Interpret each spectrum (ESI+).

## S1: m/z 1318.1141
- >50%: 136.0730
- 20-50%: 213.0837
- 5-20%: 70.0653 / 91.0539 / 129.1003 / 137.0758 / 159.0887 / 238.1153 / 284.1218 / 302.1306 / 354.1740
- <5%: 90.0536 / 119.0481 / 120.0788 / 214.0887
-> Fragments with one fitting formula: 91.0539 C7H7+, 70.0653 C4H8N+. Elutes at 4.6 min.

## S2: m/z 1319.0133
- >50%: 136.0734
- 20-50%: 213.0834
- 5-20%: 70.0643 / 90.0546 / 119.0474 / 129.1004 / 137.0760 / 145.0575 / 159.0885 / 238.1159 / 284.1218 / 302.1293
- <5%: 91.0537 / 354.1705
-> Fragments with one fitting formula: 90.0546 C3H8NO2+, 70.0643 C4H8N+. Elutes at 4.5 min.

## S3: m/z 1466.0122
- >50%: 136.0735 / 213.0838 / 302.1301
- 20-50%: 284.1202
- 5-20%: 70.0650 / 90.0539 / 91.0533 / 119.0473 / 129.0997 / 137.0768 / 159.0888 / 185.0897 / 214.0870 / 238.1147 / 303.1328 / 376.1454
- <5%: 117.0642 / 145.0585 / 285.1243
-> Fragments with one fitting formula: 90.0539 C3H8NO2+, 70.0650 C4H8N+. Elutes at 4.5 min.

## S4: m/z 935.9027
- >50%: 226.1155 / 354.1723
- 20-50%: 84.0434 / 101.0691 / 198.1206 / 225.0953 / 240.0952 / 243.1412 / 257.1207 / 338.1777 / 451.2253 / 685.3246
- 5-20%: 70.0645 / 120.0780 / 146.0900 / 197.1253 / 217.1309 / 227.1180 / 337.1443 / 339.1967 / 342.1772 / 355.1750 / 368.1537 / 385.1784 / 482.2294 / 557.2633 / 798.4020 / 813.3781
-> Fragments with one fitting formula: 70.0645 C4H8N+. Possible markers: 70.0645 (proline immonium). Elutes at 4.6 min.

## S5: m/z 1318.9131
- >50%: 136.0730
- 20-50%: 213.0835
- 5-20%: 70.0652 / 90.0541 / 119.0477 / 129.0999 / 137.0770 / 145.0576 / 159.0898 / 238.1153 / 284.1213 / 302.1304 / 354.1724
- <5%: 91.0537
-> Fragments with one fitting formula: 90.0541 C3H8NO2+, 70.0652 C4H8N+. Elutes at 4.6 min.

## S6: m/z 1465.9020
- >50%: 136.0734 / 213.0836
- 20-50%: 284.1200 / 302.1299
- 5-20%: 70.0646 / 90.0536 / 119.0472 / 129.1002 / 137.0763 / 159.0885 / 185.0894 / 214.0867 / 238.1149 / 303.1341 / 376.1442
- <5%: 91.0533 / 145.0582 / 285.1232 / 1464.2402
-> Fragments with one fitting formula: 90.0536 C3H8NO2+, 70.0646 C4H8N+. Elutes at 4.5 min.

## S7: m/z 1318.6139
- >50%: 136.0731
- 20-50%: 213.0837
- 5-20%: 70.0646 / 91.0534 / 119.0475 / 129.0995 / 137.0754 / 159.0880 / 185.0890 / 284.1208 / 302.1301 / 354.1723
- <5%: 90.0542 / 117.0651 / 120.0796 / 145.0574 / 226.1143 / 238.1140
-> Fragments with one fitting formula: 91.0534 C7H7+, 70.0646 C4H8N+. Elutes at 4.6 min.

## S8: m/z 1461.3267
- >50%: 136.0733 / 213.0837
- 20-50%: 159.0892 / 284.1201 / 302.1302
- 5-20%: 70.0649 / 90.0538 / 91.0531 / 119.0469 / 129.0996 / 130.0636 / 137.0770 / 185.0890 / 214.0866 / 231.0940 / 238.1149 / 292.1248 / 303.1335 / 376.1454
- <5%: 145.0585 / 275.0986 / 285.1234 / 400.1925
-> Fragments with one fitting formula: 90.0538 C3H8NO2+, 70.0649 C4H8N+. Elutes at 4.5 min.

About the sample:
Source given for the study: food metagenome
Mass spectrometer: maXis
Extract: ethanol
Method: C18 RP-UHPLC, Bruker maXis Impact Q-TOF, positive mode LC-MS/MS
Material: food and beverage
Study: Global Foodomics dataset 3500
Keywords: food
MassIVE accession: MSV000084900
